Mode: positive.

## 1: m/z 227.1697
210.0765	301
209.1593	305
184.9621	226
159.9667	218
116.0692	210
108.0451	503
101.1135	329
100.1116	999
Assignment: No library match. No confident formula. Neutral losses: H2O to 209.1593. Retention time: 1.9 min.

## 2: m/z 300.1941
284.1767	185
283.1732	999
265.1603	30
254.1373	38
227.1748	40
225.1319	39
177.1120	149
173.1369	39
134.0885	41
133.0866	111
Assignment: Best ion formula, uncertain: C19H26NO2+. Some main peaks are unassigned, so the spectrum may be mixed. Retention time: 2.0 min.

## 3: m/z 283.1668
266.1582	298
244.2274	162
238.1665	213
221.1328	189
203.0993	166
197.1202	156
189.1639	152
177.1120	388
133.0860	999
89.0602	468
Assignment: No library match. Ranked ion formulas (unconfirmed): C12H28O5P+ (score 0.18, explains 47%). Fragments with one fitting formula: 89.0602 C4H9O2+. Commonly read as 89.0602 (polyethylene glycol unit), though other structures fit. Retention time: 2.0 min.

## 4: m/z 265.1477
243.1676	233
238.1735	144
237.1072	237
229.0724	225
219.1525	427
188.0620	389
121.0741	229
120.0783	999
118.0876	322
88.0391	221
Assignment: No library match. No confident formula. Fragments with one fitting formula: 88.0391 C3H6NO2+. Retention time: 2.0 min.

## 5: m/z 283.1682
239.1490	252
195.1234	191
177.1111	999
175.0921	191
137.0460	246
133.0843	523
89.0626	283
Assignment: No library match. Ranked ion formulas (unconfirmed): C12H28O5P+ (score 0.08, explains 64%). Retention time: 2.0 min.

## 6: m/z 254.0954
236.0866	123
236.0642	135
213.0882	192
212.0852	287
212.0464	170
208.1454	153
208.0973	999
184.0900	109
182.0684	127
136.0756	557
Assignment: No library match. No confident formula. Neutral losses: H2O to 236.0866, C2H2O to 212.0852, C3H6 to 212.0464. Retention time: 2.1 min.

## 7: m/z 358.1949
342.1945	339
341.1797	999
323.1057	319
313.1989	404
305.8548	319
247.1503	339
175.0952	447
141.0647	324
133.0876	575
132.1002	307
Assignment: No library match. No confident formula. Retention time: 2.1 min.

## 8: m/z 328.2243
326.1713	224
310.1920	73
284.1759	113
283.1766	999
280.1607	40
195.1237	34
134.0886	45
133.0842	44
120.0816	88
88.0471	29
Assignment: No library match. Ranked ion formulas (unconfirmed): C16H30N3O4+ (score 0.44, explains 59%). Retention time: 2.2 min.

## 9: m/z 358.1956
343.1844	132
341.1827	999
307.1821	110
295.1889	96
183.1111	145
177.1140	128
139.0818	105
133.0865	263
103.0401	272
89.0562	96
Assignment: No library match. No confident formula. Retention time: 2.2 min.

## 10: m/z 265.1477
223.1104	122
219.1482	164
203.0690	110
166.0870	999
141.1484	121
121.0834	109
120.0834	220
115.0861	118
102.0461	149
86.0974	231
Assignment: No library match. No confident formula. Fragments with one fitting formula: 115.0861 C5H11N2O+, 86.0974 C5H12N+. Commonly read as 86.0974 (leucine or isoleucine immonium), though other structures fit. Retention time: 2.2 min.

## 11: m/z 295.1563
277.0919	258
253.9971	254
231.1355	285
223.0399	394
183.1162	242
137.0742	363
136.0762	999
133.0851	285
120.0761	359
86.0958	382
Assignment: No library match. No confident formula. Fragments with one fitting formula: 86.0958 C5H12N+. Commonly read as 86.0958 (leucine or isoleucine immonium), though other structures fit. Retention time: 2.2 min.

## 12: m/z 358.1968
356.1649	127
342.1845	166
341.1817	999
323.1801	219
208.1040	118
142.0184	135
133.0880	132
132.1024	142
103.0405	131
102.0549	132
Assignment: Best ion formula, uncertain: C21H28NO4+. A better scan would help confirm this. Some main peaks are unassigned, so the spectrum may be mixed. Retention time: 2.2 min.

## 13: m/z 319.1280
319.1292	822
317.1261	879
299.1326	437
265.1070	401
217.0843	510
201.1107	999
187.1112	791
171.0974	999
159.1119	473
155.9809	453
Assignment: Best ion formula, uncertain: C19H20NaO3+. Another ion of the same compound would help confirm this. Some main peaks are unassigned, so the spectrum may be mixed. Retention time: 2.2 min.

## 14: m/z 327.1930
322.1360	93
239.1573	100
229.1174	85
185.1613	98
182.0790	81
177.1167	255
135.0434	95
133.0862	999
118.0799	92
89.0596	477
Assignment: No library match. No confident formula. Fragments with one fitting formula: 89.0596 C4H9O2+. Commonly read as 89.0596 (polyethylene glycol unit), though other structures fit. Retention time: 2.2 min.

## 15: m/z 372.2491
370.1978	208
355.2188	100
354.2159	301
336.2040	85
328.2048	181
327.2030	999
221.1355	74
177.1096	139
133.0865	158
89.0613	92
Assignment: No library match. Ranked ion formulas (unconfirmed): C18H34N3O5+ (score 0.57, explains 76%). If right, neutral C18H33N3O5, [M+H]+. Fragments with one fitting formula: 89.0613 C4H9O2+. Retention time: 2.2 min.

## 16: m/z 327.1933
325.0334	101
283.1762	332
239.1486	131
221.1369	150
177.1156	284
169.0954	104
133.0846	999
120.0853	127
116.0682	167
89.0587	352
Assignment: Best ion formula, uncertain: C21H27O3+. The call may need more than this one scan. Retention time: 2.2 min.

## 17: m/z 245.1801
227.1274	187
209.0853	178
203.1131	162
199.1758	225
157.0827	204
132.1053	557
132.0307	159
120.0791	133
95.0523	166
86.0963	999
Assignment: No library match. No confident formula. Neutral losses: CH2O2 to 199.1758. Fragments with one fitting formula: 86.0963 C5H12N+. Commonly read as 86.0963 (leucine or isoleucine immonium), though other structures fit. Retention time: 2.2 min.

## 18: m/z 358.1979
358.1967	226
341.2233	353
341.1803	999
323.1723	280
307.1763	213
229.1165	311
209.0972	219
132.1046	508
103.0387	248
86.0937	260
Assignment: Best ion formula, uncertain: C21H28NO4+. A better scan would help confirm this. Some main peaks are unassigned, so the spectrum may be mixed. Retention time: 2.2 min.

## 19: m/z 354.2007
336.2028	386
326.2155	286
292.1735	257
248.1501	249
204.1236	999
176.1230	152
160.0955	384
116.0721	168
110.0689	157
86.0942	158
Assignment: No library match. No confident formula. Fragments with one fitting formula: 116.0721 C5H10NO2+. Retention time: 2.2 min.

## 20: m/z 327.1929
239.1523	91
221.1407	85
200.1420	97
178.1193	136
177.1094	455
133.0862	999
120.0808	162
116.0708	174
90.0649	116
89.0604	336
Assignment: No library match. No confident formula. Fragments with one fitting formula: 116.0708 C5H10NO2+, 89.0604 C4H9O2+. Commonly read as 89.0604 (polyethylene glycol unit), though other structures fit. Retention time: 2.3 min.

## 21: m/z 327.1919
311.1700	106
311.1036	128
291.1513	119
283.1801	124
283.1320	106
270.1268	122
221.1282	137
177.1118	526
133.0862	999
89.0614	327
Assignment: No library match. Ranked ion formulas (unconfirmed): C16H27N2O5+ (score 0.13, explains 55%). Fragments with one fitting formula: 89.0614 C4H9O2+. Commonly read as 89.0614 (polyethylene glycol unit), though other structures fit. Retention time: 2.3 min.

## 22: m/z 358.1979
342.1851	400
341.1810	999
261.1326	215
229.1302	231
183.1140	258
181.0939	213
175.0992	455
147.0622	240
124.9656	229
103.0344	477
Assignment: Best ion formula, uncertain: C21H28NO4+. A better scan would help confirm this. Retention time: 2.3 min.

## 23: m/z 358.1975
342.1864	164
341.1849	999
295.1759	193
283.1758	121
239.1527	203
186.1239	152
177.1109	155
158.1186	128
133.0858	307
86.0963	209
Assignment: Best ion formula, uncertain: C21H28NO4+. A better scan would help confirm this. Estimated probability 0.58. Retention time: 2.3 min.
Peak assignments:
  m/z 158.1186 C8H16NO2+
  m/z 86.0963 C5H12N+

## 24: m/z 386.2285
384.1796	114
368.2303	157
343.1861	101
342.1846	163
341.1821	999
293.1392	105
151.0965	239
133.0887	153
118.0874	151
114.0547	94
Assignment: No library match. No confident formula. Fragments with one fitting formula: 118.0874 C5H12NO2+. Retention time: 2.4 min.

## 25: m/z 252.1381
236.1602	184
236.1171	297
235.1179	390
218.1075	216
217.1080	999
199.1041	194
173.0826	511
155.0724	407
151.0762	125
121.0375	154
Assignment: Best ion formula, uncertain: C15H19NNaO+. Another ion of the same compound would help confirm this. Some main peaks are unassigned, so the spectrum may be mixed. Retention time: 2.4 min.

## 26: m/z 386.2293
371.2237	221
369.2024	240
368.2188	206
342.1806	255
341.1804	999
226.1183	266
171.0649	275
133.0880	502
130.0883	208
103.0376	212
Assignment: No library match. Ranked ion formulas (unconfirmed): C18H32N3O6+ (score 0.58, explains 90%). If right, neutral C18H31N3O6, [M+H]+. Assuming C18H32N3O6+: main product ions: 369.2024 C18H29N2O6+, 368.2188 C18H30N3O5+, 226.1183 C10H16N3O3+, 171.0649 C8H11O4+. Neutral losses: NH3 to 369.2024, H2O to 368.2188. Retention time: 2.4 min.

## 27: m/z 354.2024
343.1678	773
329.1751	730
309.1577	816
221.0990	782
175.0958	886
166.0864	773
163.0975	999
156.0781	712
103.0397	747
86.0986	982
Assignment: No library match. No confident formula. Retention time: 2.4 min.

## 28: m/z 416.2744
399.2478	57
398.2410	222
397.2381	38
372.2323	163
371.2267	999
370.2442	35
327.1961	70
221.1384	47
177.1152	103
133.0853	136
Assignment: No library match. Ranked ion formulas (unconfirmed): C20H38N3O6+ (score 0.55, explains 79%). If right, neutral C20H37N3O6, [M+H]+. Assuming C20H38N3O6+: peaks explained: 399.2478 C20H35N2O6+, 221.1384 C10H21O5+, 133.0853 C6H13O3+. Retention time: 2.4 min.

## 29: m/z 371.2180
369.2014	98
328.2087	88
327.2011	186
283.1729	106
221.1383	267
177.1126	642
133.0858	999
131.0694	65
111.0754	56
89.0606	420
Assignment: Best ion formula, uncertain: C21H32NaO4+. Another ion of the same compound would help confirm this. Estimated probability 0.72. Retention time: 2.4 min.
Peak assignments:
  m/z 131.0694 C6H11O3+

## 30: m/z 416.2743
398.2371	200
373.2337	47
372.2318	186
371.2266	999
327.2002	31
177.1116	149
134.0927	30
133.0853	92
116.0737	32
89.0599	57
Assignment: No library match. Ranked ion formulas (unconfirmed): C20H38N3O6+ (score 0.10, explains 79%). Fragments with one fitting formula: 89.0599 C4H9O2+. Retention time: 2.4 min.

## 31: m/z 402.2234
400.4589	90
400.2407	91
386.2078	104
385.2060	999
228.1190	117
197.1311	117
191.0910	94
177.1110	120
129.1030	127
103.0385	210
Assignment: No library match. No confident formula. Fragments with one fitting formula: 103.0385 C4H7O3+. Retention time: 2.5 min.

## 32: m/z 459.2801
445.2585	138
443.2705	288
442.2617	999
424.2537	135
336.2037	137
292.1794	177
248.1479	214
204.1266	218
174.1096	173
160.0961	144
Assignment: Best ion formula, uncertain: C20H43O11+. A better scan would help confirm this. Some main peaks are unassigned, so the spectrum may be mixed. Retention time: 2.5 min.

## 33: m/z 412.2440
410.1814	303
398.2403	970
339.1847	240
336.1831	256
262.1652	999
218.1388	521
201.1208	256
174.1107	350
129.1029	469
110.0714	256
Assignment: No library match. Ranked ion formulas (unconfirmed): C20H34N3O6+ (score 0.08, explains 70%). Retention time: 2.5 min.

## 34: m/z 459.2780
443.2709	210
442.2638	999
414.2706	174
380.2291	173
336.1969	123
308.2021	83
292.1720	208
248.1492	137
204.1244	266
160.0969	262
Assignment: Best ion formula, uncertain: C20H43O11+. A better scan would help confirm this. Some main peaks are unassigned, so the spectrum may be mixed. Retention time: 2.5 min.

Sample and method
Source: Homo sapiens
Acquired on: maXis
Preparation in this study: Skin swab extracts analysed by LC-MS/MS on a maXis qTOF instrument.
Sample metadata: material: skin swab extract
Data set: skin swabs
